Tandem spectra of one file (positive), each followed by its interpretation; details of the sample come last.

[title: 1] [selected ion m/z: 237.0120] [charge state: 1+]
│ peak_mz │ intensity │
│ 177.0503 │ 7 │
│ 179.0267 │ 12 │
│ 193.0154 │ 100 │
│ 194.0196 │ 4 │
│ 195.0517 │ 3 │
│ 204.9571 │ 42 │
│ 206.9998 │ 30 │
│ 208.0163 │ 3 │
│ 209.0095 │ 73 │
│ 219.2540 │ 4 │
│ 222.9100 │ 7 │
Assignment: Likely inorganic or metal-containing ion. This scan alone may not settle the call. Eluted at 13.1 min.

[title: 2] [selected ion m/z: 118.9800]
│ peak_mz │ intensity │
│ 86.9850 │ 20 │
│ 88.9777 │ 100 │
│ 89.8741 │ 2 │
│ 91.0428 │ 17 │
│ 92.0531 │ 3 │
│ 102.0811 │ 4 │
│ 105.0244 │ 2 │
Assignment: Likely inorganic or metal-containing ion. This scan alone may not settle the call. Eluted at 13.1 min.

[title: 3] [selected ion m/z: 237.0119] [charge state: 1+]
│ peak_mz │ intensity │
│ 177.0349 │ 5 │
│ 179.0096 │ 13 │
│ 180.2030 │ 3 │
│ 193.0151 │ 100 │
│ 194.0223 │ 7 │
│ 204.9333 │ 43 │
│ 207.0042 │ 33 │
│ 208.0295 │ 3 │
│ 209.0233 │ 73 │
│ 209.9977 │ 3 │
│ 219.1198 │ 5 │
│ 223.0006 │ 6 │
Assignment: Likely inorganic or metal-containing ion. This scan alone may not settle the call. Eluted at 13.1 min.

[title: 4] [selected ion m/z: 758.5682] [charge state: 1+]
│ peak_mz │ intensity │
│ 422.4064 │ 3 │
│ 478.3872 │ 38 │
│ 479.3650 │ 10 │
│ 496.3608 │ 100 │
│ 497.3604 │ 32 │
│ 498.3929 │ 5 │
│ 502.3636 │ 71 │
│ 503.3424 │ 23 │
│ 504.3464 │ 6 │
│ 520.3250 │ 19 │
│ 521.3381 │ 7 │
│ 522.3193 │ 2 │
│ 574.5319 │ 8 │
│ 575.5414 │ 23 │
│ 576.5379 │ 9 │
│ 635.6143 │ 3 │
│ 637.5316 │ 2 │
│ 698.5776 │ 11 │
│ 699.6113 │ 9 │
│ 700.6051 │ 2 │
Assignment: Composition C42H81NO8P+; not identified further. This scan alone may not settle the call. Eluted at 13.2 min.
Fragment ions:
576.5379: C37H70NO3+
575.5414: C38H71O3+
502.3636: C27H53NO5P+
498.3929: C25H57NO6P+
497.3604: C25H54O7P+
479.3650: C29H52O3P+
478.3872: C29H52NO4+

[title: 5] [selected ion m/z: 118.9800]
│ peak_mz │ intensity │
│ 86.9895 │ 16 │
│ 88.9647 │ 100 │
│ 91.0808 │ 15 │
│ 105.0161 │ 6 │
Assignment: Likely inorganic or metal-containing ion. This scan alone may not settle the call. Eluted at 13.2 min.

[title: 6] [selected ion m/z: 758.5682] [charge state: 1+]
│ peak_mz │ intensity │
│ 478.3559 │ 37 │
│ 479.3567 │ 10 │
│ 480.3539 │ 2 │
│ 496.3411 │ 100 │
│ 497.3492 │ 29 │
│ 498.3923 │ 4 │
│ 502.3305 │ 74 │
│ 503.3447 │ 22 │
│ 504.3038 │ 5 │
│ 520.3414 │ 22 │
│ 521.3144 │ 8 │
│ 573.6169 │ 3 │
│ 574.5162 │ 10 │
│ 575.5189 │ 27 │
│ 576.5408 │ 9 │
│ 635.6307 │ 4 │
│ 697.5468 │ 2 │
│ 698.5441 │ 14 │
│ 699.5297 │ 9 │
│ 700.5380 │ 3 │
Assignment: Tentative composition C42H81NO8P+. This scan alone may not settle the call. Eluted at 13.2 min.
Fragment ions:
699.5297: C40H76O7P+
698.5441: C40H77NO6P+
520.3414: C26H51NO7P+
504.3038: C25H47NO7P+
502.3305: C26H49NO6P+
498.3923: C25H57NO6P+
496.3411: C24H51NO7P+
478.3559: C28H48NO5+

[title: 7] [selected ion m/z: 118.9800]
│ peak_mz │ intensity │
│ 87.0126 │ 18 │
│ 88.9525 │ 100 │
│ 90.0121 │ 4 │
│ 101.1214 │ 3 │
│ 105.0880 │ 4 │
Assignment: Likely inorganic or metal-containing ion. This scan alone may not settle the call. Eluted at 13.2 min.

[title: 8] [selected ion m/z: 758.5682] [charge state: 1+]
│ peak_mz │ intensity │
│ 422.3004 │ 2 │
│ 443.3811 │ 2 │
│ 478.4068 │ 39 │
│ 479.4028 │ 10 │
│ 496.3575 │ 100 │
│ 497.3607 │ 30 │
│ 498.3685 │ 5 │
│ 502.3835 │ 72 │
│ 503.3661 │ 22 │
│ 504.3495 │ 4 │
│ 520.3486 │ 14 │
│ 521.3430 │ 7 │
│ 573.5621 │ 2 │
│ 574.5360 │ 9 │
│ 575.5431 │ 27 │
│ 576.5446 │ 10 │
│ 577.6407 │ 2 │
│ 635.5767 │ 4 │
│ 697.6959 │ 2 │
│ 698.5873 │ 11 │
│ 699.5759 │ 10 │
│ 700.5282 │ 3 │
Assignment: Tentative composition C42H81NO8P+. This scan alone may not settle the call. Eluted at 13.2 min.
Fragment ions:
575.5431: C38H71O3+
498.3685: C28H53NO4P+
496.3575: C28H51NO4P+

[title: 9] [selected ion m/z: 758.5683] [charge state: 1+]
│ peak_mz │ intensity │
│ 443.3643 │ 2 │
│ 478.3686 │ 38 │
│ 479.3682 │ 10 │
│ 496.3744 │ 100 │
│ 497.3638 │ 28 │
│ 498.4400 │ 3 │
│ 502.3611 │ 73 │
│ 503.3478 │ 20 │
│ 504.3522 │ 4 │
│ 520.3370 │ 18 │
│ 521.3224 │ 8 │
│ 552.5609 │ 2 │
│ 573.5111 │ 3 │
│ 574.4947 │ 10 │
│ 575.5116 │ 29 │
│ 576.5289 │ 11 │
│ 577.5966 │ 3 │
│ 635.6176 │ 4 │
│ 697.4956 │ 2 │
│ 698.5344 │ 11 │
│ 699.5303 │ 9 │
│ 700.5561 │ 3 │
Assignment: Tentative composition C42H81NO8P+. This scan alone may not settle the call. Eluted at 13.2 min.
Fragment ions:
699.5303: C40H76O7P+
521.3224: C26H50O8P+
520.3370: C26H51NO7P+
503.3478: C27H52O6P+
502.3611: C27H53NO5P+
496.3744: C25H55NO6P+
479.3682: C29H52O3P+
478.3686: C25H53NO5P+

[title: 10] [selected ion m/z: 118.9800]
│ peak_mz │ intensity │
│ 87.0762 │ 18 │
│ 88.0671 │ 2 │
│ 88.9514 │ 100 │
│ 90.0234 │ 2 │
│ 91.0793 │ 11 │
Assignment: Likely inorganic or metal-containing ion. This scan alone may not settle the call. Eluted at 13.2 min.

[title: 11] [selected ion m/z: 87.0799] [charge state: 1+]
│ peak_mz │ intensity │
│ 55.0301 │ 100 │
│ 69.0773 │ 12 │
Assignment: Tentative composition C5H11O+. This scan alone may not settle the call. Some main peaks are unassigned, so the spectrum may be mixed. Eluted at 13.2 min.

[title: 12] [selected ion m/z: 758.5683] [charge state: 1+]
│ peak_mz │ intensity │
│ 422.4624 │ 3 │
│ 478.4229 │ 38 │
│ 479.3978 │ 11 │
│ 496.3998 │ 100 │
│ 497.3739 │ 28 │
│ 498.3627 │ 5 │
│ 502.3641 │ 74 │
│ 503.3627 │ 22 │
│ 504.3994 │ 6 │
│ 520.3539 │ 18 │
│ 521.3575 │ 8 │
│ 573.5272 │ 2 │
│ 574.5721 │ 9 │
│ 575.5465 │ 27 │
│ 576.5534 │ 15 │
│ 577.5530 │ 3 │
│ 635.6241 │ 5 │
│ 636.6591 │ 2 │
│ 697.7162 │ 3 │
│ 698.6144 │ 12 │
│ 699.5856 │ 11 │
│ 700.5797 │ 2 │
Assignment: Tentatively the lipid PC 34:2 (C42H80NO8P, [M+H]+). This scan alone may not settle the call. Eluted at 13.2 min.
Fragment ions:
502.3641: C27H53NO5P+
497.3739: C29H54O4P+
496.3998: C29H54NO5+
478.4229: C30H56NO3+

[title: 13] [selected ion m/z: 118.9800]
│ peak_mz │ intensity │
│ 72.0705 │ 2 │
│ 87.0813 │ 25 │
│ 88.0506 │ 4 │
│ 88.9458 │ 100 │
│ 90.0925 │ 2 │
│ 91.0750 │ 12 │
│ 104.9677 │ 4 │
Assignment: Likely inorganic or metal-containing ion. This scan alone may not settle the call. Eluted at 13.2 min.

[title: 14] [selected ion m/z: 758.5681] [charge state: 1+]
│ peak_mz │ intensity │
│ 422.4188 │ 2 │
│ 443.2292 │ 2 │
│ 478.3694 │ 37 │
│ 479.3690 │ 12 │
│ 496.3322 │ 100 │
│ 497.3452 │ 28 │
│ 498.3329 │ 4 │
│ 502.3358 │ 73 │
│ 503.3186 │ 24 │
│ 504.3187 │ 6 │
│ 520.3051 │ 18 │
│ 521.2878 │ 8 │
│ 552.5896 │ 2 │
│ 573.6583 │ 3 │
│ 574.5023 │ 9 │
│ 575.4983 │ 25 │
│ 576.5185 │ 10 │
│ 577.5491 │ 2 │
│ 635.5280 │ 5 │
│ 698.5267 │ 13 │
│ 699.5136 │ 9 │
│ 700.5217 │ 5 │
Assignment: Tentative composition C42H81NO8P+. This scan alone may not settle the call. Eluted at 13.2 min.
Fragment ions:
700.5217: C39H75NO7P+
520.3051: C25H47NO8P+
498.3329: C27H49NO5P+

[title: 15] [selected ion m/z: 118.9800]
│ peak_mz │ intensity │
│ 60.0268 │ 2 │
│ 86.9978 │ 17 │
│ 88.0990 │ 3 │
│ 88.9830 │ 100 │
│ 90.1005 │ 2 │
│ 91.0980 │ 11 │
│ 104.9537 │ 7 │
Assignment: Likely inorganic or metal-containing ion. This scan alone may not settle the call. Eluted at 13.2 min.

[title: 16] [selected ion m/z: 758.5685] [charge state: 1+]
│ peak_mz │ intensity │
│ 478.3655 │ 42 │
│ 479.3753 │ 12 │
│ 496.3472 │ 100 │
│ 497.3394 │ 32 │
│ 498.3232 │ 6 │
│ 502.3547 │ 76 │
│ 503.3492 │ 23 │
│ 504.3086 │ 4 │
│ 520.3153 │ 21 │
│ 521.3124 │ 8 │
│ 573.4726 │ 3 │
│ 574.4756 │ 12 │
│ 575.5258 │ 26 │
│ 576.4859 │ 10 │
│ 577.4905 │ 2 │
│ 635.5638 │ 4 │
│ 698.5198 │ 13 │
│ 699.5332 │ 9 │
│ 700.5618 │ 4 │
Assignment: Tentative composition C42H81NO8P+. Likely class: Glycerophospholipids. This scan alone may not settle the call. Eluted at 13.3 min.
Fragment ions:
699.5332: C40H76O7P+
635.5638: C40H75O5+
504.3086: C25H47NO7P+
503.3492: C27H52O6P+
502.3547: C23H53NO8P+
498.3232: C23H49NO8P+
497.3394: C28H50O5P+
479.3753: C29H51O5+
478.3655: C25H53NO5P+

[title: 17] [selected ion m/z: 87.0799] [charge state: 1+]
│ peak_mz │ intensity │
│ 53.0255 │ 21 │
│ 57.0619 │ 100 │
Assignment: Composition C5H11O+; not identified further. This scan alone may not settle the call. Some main peaks are unassigned, so the spectrum may be mixed. Eluted at 13.3 min.

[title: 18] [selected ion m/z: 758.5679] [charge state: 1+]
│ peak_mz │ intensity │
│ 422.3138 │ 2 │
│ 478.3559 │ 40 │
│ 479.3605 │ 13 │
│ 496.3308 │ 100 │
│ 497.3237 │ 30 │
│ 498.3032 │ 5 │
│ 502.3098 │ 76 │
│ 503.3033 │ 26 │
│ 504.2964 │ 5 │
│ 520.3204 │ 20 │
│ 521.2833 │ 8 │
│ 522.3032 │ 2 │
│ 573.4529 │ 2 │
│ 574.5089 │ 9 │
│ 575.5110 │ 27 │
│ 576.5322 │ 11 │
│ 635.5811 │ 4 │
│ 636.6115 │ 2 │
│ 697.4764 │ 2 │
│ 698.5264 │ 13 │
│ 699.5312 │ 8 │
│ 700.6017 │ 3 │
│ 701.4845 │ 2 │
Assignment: Tentative composition C42H81NO8P+. This scan alone may not settle the call. Eluted at 13.3 min.
Fragment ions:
699.5312: C40H76O7P+
497.3237: C24H50O8P+
478.3559: C28H48NO5+

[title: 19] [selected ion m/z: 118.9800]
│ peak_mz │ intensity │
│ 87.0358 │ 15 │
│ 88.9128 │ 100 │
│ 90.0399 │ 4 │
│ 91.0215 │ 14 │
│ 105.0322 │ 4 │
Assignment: Likely inorganic or metal-containing ion. This scan alone may not settle the call. Eluted at 13.3 min.

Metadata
Acquired on: LTQ Orbitrap Velos (Thermo Scientific)
Sample: run type: pooled QC
Dataset: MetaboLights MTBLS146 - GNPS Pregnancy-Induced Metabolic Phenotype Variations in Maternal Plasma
Keywords: Homo sapiens
